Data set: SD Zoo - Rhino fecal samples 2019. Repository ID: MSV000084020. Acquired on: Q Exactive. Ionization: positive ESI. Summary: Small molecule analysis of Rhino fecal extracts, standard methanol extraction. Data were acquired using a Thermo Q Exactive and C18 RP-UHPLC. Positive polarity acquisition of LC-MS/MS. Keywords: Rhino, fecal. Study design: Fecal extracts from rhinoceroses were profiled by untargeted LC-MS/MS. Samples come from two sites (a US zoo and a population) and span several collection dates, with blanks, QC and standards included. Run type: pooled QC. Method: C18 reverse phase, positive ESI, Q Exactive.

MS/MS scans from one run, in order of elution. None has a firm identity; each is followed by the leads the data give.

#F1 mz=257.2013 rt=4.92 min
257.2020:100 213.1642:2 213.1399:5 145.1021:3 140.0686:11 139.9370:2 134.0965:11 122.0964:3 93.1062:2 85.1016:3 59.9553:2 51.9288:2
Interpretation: Low-mass fragments fit 134.0965 C9H12N+, 122.0964 C8H12N+, 85.1016 C6H13+.

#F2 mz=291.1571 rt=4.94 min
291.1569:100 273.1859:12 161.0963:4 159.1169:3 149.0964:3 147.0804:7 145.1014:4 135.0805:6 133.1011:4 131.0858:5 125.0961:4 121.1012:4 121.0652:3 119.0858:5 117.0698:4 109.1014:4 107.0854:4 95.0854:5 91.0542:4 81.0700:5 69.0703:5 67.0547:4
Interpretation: Ion C15H24NaO4+, likely [M+Na]+ of C15H24O4; structure open.
Peak assignments: 291.1569: C15H24NaO4+ (precursor) | 161.0963: C11H13O+ | 159.1169: C12H15+ | 149.0964: C10H13O+ | 147.0804: C10H11O+ | 145.1014: C11H13+ | 135.0805: C9H11O+ | 133.1011: C10H13+ | 131.0858: C10H11+ | 125.0961: C8H13O+ | 121.1012: C9H13+ | 121.0652: C8H9O+ | 119.0858: C9H11+ | 117.0698: C9H9+ | 109.1014: C8H13+ | 107.0854: C8H11+ | 95.0854: C7H11+ | 91.0542: C7H7+ | 81.0700: C6H9+ | 69.0703: C5H9+ | 67.0547: C5H7+

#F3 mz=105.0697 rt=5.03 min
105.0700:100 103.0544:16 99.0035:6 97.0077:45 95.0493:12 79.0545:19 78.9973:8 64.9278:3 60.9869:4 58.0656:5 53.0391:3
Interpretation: Composition C8H9+; not identified further.
